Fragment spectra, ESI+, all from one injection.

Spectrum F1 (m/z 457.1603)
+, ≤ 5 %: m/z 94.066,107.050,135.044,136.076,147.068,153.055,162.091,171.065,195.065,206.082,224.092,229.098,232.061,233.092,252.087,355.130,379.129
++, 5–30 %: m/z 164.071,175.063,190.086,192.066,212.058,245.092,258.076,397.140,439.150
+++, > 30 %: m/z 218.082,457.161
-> C23H25N2O8+; most likely C23H24N2O8 as [M+H]+. No structure assigned. Elutes at 121 s.
Peak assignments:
  135.044 C8H7O2+
  164.071 C9H10NO2+
  190.086 C11H12NO2+
  192.066 C10H10NO3+
  218.082 C12H12NO3+
  224.092 C11H14NO4+
  229.098 C13H13N2O2+
  245.092 C13H13N2O3+
  258.076 C14H12NO4+ (C9H13NO4 lost)
  379.129 C21H19N2O5+ (C2H6O3 lost)
  397.140 C21H21N2O6+ (C2H4O2 lost)
  439.150 C23H23N2O7+ (H2O lost)
  457.161 precursor

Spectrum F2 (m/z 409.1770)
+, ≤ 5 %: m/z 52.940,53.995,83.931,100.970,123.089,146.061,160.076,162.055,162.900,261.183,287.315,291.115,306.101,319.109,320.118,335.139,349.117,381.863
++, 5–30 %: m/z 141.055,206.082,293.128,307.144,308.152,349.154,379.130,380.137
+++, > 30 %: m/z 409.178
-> C23H25N2O5+; most likely C23H24N2O5 as [M+H]+. No structure assigned. Elutes at 126 s.
Peak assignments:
  141.055 C7H9O3+
  146.061 C9H8NO+
  206.082 C11H12NO3+
  291.115 C18H15N2O2+ (C5H10O3 lost)
  293.128 C18H17N2O2+ (C5H8O3 lost)
  307.144 C19H19N2O2+ (C4H6O3 lost)
  319.109 C19H15N2O3+ (C4H10O2 lost)
  335.139 C20H19N2O3+ (C3H6O2 lost)
  349.117 C20H17N2O4+ (C3H8O lost)
  349.154 C21H21N2O3+ (C2H4O2 lost)
  379.130 C21H19N2O5+ (C2H6 lost)
  380.137 C21H20N2O5+•
  409.178 precursor

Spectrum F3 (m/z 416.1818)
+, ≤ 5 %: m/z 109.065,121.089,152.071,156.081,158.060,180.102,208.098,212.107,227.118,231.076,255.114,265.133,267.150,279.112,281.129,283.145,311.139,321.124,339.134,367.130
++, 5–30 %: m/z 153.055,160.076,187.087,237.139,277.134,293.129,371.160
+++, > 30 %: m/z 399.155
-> Ion formula probably C21H26N3O6+. Elutes at 126 s.
Peak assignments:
  153.055 C8H9O3+
  160.076 C10H10NO+
  187.087 C11H11N2O+
  237.139 C16H17N2+ (C5H9NO6 lost)
  277.134 C18H17N2O+ (C3H9NO5 lost)
  293.129 C18H17N2O2+ (C3H9NO4 lost)
  371.160 C20H23N2O5+ (CH3NO lost)
  399.155 C21H23N2O6+ (NH3 lost)

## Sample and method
Organism or sample type: Tabernaemontana coffeoides
Mass spectrometer: Q Exactive
This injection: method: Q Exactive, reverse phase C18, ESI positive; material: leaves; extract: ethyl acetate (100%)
Title: sdiv ecometabolomics toydataset
